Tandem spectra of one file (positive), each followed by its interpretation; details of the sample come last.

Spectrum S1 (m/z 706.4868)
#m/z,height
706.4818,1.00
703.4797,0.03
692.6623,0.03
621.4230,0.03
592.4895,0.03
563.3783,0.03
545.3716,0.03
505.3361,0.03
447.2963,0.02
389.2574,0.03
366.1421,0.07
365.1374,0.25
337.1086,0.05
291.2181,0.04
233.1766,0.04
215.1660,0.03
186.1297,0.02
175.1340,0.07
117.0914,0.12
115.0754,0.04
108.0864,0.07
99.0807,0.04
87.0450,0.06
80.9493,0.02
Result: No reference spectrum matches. Formula: undetermined. Small ions: 117.0914 C6H13O2+, 115.0754 C6H11O2+, 99.0807 C6H11O+. RT = 569 s

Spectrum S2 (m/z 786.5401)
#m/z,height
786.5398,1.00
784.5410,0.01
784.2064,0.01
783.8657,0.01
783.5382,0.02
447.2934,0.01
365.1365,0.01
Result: Ion formula probably C44H78NNaO7P+. This ion alone may not settle the call. RT = 575 s

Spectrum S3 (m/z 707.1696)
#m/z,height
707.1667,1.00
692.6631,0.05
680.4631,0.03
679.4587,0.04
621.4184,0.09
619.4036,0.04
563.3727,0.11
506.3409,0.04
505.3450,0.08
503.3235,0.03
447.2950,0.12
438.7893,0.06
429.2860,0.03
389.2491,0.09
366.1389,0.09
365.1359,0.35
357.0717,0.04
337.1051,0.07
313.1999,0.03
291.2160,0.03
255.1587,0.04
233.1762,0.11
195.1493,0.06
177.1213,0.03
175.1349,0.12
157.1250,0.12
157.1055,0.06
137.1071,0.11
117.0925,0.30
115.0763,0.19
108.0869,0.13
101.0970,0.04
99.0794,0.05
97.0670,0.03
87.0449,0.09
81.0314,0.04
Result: Reads as siloxane background ion. A better scan would help confirm this. (p = 0.91). RT = 576 s

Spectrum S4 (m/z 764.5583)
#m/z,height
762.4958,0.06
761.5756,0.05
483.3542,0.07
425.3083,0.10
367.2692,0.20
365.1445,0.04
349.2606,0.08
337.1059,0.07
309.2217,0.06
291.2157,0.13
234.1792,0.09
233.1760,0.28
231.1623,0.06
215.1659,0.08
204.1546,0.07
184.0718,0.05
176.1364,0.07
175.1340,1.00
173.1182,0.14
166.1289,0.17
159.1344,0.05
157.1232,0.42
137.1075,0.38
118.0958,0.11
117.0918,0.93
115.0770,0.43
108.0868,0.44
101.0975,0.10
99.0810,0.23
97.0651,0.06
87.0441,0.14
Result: Ion formula probably C44H79NO7P+. A better scan would help confirm this. RT = 577 s

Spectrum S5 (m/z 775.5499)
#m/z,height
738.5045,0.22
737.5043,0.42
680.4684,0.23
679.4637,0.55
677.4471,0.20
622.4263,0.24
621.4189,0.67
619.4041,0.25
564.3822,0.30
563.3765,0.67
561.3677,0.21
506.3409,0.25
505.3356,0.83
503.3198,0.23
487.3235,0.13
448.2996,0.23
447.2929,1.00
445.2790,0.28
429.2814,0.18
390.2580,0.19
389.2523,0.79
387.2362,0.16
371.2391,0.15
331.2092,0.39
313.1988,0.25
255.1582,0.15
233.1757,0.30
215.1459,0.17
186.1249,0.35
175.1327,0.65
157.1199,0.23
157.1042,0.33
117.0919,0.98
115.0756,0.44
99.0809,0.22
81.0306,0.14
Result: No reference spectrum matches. Formula: undetermined. Small ions: 115.0756 C6H11O2+, 99.0809 C6H11O+. RT = 580 s

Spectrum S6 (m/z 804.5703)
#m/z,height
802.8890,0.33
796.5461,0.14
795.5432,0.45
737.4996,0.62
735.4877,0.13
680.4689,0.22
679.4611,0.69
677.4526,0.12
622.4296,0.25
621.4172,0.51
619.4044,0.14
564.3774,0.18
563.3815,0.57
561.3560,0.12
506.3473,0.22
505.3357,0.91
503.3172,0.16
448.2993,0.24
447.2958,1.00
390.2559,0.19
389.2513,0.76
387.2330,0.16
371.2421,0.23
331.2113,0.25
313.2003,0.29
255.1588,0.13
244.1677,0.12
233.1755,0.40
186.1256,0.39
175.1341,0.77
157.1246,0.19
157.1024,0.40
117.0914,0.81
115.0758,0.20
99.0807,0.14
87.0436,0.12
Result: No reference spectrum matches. Formula: undetermined. Small ions: 117.0914 C6H13O2+, 115.0758 C6H11O2+, 99.0807 C6H11O+, 87.0436 C4H7O2+. RT = 588 s

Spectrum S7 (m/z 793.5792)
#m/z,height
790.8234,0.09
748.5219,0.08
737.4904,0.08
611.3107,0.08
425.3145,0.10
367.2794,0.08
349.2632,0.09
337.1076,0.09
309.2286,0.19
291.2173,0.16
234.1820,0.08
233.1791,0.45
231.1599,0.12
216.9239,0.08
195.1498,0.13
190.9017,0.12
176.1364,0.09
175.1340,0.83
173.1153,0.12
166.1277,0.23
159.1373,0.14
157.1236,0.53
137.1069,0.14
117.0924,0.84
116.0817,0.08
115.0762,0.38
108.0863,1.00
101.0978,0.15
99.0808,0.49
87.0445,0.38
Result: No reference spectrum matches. Formula: undetermined. Small ions: 137.1069 C8H13N2+, 99.0808 C6H11O+, 87.0445 C4H7O2+. RT = 589 s

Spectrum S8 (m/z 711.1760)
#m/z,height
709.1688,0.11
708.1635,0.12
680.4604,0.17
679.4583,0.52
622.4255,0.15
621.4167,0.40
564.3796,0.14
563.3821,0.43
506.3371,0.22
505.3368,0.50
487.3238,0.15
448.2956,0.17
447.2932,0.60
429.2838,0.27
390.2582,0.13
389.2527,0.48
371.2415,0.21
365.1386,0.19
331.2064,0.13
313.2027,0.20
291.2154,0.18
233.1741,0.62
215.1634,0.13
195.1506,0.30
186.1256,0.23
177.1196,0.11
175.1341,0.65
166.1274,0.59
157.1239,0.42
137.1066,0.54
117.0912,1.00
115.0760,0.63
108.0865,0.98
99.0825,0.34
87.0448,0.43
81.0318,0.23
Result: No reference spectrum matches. Formula: undetermined. Small ions: 137.1066 C8H13N2+, 117.0912 C6H13O2+. RT = 590 s

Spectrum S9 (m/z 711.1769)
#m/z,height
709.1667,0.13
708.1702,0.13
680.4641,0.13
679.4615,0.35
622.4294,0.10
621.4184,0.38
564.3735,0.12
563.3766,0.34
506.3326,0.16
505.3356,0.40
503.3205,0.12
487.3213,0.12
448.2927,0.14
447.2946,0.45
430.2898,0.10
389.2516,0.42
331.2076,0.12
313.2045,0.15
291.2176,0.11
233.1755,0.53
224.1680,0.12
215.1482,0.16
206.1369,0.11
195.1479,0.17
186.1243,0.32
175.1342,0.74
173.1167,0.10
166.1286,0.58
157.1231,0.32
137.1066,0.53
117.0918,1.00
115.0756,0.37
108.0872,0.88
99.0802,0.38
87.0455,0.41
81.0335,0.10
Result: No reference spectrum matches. Formula: undetermined. Small ions: 173.1167 C9H17O3+, 137.1066 C8H13N2+, 115.0756 C6H11O2+, 99.0802 C6H11O+, 81.0335 C5H5O+. RT = 592 s

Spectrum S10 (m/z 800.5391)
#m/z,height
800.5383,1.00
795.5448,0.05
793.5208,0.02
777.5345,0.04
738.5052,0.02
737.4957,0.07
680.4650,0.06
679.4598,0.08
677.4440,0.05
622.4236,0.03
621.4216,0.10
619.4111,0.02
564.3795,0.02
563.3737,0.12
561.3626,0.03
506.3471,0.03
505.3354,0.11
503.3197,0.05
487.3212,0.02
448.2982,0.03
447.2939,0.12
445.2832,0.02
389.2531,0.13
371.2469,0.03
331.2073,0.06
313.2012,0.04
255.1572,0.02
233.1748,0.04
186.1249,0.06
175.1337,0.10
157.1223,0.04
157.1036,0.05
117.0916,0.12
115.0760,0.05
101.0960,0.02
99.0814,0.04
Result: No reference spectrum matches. Formula: undetermined. Small ions: 157.1223 C9H17O2+, 101.0960 C6H13O+. RT = 596 s

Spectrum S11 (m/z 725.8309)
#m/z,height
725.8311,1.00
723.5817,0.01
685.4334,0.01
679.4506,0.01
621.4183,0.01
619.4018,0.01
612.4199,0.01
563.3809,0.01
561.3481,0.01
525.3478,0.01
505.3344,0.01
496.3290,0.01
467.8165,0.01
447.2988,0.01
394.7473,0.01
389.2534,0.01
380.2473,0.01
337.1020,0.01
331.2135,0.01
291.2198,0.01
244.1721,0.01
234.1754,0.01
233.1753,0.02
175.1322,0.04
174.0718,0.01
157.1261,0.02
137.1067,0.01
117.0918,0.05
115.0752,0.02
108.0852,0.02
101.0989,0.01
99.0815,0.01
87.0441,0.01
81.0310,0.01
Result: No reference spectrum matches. Formula: undetermined. Small ions: 137.1067 C8H13N2+, 115.0752 C6H11O2+, 87.0441 C4H7O2+. RT = 613 s

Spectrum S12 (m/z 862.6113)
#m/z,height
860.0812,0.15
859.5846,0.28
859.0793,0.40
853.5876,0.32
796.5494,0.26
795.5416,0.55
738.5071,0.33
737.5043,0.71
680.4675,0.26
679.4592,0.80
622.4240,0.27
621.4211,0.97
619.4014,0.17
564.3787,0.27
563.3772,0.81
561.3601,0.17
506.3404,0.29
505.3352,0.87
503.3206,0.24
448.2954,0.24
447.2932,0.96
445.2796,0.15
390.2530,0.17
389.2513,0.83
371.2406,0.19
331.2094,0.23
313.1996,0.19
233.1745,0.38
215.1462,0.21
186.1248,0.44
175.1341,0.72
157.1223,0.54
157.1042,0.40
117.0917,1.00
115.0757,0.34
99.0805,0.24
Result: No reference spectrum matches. Formula: undetermined. Small ions: 157.1223 C9H17O2+, 115.0757 C6H11O2+, 99.0805 C6H11O+. RT = 620 s

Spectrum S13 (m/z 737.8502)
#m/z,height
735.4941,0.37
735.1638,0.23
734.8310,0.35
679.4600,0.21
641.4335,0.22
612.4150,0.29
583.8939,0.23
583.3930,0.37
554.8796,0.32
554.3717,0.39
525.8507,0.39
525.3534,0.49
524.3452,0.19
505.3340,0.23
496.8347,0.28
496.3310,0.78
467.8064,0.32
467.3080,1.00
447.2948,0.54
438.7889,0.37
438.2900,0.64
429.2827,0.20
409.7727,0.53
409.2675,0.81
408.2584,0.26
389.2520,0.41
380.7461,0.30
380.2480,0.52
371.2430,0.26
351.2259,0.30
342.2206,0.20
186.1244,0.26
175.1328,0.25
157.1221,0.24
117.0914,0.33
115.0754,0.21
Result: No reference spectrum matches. Formula: undetermined. Small ions: 157.1221 C9H17O2+, 117.0914 C6H13O2+, 115.0754 C6H11O2+. RT = 620 s

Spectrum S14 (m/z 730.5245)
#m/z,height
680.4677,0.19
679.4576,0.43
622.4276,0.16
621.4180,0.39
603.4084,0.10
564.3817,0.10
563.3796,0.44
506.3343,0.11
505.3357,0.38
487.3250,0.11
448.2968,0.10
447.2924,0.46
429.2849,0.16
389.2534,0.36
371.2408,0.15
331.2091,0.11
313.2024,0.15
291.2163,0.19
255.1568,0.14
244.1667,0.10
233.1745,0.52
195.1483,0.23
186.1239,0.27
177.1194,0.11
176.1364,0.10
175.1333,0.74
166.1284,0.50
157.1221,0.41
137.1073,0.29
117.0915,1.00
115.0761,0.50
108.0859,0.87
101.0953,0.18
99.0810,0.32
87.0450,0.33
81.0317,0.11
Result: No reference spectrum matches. Formula: undetermined. Small ions: 157.1221 C9H17O2+, 137.1073 C8H13N2+, 117.0915 C6H13O2+. RT = 627 s

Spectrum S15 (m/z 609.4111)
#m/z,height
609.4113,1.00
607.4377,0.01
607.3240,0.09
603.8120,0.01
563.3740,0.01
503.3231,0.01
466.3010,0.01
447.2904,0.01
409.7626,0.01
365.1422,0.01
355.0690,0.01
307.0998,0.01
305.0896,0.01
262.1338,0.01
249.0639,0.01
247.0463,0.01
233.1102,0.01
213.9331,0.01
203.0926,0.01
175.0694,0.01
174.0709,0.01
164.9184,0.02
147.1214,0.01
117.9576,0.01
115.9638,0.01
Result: Reads as siloxane background ion. A better scan would help confirm this. (p = 0.93). RT = 628 s

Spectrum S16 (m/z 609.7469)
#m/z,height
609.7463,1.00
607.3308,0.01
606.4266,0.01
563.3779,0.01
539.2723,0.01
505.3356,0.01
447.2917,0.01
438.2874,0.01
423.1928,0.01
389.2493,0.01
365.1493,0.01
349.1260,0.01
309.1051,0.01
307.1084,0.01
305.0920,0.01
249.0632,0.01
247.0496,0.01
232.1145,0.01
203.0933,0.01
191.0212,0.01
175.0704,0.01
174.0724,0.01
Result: Reads as siloxane background ion. A better scan would help confirm this. (p = 0.90). RT = 634 s

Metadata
Source: Homo sapiens
Instrument: maXis
Sample metadata: material: rectal swab; method: C18 RP-UHPLC, positive, Bruker maXis Impact; clinical group: pregnant; treatment: after probiotic supplement
Project: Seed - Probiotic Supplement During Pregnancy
Tags: vaginal swabs, rectal swabs, urine, probiotic, pregnant
MassIVE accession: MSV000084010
